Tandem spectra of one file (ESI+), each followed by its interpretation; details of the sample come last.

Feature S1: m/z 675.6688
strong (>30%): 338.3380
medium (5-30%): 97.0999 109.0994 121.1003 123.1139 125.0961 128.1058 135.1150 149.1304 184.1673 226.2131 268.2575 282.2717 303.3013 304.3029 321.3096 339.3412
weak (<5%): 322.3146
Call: Possibly a dimer of the ion at 338.3380. Small ions: 125.0961 C8H13O+, 121.1003 C9H13+, 97.0999 C7H13+. RT = 636 s

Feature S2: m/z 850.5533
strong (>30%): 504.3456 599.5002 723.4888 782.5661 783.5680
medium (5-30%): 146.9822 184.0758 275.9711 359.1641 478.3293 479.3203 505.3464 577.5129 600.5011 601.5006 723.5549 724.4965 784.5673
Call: Best ion formula, uncertain: C45H82NNaO10P+. RT = 979 s.
Peak formulas, by exact mass: 601.5006: C35H69O7+

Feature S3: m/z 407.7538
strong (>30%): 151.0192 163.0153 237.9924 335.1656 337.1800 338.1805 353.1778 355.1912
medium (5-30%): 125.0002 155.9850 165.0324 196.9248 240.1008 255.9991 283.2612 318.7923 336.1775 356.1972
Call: No annotation. RT = 990 s

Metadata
Source: Homo sapiens
Acquired on: maXis
Study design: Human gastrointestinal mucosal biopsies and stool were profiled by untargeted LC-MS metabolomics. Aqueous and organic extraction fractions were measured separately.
Method: organic extract, maXis
Material: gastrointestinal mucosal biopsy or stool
Title: Human dataset
Tags: Human, Gastrointestinal tract
